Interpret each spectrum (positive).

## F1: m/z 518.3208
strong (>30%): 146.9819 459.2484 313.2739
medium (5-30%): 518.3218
Precursor loses C3H9N to 459.2484. Fragment formulas: 459.2484 C21H41NaO7P+, 313.2739 C19H37O3+, 146.9819 C2H5NaO4P+. Tentatively the lipid LPC 16:0 (C24H50NO7P, [M+Na]+). RT 436 s.

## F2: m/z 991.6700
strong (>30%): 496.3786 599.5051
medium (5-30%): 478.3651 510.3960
Composition C48H101N2O14P2+; not identified further. This scan alone may not settle the call. RT 460 s.

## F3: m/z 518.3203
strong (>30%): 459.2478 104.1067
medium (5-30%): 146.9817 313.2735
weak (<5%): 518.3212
Precursor loses C3H9N to 459.2478. Peaks explained: 459.2478 C21H41NaO7P+, 313.2735 C19H37O3+, 146.9817 C2H5NaO4P+, 104.1067 C5H14NO+. Probably LPC 16:0, C24H50NO7P, as [M+Na]+. RT 460 s.

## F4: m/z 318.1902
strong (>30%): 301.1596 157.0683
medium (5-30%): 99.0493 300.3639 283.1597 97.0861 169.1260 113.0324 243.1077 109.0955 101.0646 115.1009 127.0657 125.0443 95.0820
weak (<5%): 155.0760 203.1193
Composition C15H28NO6+; not identified further. This scan alone may not settle the call. RT 445 s.

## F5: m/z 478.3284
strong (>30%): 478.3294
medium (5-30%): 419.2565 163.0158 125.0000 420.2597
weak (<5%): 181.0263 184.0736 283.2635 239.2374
Precursor loses C3H9N to 419.2565. Fragment formulas: 419.2565 C21H40O6P+, 163.0158 C5H8O4P+. Probably LPC O-16:2, C24H48NO6P, as [M+H]+. RT 452 s.

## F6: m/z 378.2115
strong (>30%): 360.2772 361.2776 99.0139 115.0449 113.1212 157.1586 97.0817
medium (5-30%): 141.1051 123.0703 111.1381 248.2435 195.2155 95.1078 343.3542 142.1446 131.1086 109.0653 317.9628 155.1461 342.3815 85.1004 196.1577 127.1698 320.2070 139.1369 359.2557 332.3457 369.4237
Small ions: 157.1586 C10H21O+, 109.0653 C7H9O+, 85.1004 C6H13+. No confident formula. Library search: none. RT 463 s.

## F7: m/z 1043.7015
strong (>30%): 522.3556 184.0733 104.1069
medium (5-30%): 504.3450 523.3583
Fragments: 184.0733 C5H15NO4P+, 104.1069 C5H14NO+. Composition C52H105N2O14P2+; not identified further. Likely class: Glycerophospholipids. RT 469 s.

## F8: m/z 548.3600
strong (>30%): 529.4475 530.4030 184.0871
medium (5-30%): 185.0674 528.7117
Tentative composition C28H53NO7P+. The selected precursor is its M+2 isotope peak. RT 439 s.

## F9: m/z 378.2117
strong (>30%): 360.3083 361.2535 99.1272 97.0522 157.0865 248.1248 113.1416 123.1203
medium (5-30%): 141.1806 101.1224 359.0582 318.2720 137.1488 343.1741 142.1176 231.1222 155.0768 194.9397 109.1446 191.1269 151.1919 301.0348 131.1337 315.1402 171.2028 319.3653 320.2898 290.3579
Precursor loses H2O + NH3 to 343.1741. Small ions: 157.0865 C8H13O3+. No confident formula. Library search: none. RT 431 s.

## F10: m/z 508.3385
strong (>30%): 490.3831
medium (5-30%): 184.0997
Composition C25H51NO7P+; not identified further. This scan alone may not settle the call. Much of the strong signal is not assigned to this ion. RT 432 s.

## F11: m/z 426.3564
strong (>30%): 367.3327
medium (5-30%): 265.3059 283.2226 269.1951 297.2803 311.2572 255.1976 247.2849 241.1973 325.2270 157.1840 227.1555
Tentative composition C25H48NO4+. This scan alone may not settle the call. RT 449 s.

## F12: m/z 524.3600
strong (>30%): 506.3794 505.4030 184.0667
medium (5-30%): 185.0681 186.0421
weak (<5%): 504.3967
Tentative composition C26H53NO7P+. The selected precursor is its M+2 isotope peak. RT 468 s.

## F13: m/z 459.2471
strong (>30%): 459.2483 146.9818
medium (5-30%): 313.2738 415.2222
Fragments: 313.2738 C19H37O3+, 146.9818 C2H5NaO4P+. Tentatively C=COP(=O)(O)OCC(O)COC(=O)CCCCCCCCCCCCCCC or a related isomer (C21H41O7P, [M+Na]+). Likely class: Glycerophospholipids. RT 454 s.
Possible structures for C21H41O7P [M+Na]+ (probability): C=COP(=O)(O)OCC(O)COC(=O)CCCCCCCCCCCCCCC 0.25 | CCCCCCCCCCCCCCCC(=O)OCC(O)COP1(=O)OCCO1 (in silico) 0.10 | something else 0.65

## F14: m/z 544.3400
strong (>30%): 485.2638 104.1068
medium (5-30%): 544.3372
Fragments: 485.2638 C25H42O7P+, 104.1068 C5H14NO+. Probably LPC 20:4, C28H50NO7P, as [M+H]+. RT 467 s.

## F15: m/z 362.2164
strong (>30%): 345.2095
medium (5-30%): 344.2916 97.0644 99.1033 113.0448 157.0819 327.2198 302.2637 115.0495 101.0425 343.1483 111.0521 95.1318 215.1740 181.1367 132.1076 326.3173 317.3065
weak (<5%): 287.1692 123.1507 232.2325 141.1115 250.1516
Composition C17H32NO7+; not identified further. This scan alone may not settle the call. RT 444 s.

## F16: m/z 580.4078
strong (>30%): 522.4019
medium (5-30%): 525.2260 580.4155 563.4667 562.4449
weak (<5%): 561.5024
Tentative composition C28H59N3O7P+. This scan alone may not settle the call. RT 471 s.

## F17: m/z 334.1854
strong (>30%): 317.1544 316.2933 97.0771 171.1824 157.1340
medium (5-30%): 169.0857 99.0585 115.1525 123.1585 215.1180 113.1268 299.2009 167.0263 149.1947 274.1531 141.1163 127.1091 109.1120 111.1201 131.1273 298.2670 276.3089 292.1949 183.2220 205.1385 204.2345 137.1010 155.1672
Composition C15H28NO7+; not identified further. This scan alone may not settle the call. RT 444 s.

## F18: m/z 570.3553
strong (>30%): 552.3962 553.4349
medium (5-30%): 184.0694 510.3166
Composition C30H53NO7P+; not identified further. This scan alone may not settle the call. Much of the strong signal is not assigned to this ion. RT 441 s.

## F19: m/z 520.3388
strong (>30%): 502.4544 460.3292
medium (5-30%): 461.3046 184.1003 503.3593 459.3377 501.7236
Composition C26H51NO7P+; not identified further. This scan alone may not settle the call. RT 434 s.

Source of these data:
Acquired on: LTQ Velos ETD
This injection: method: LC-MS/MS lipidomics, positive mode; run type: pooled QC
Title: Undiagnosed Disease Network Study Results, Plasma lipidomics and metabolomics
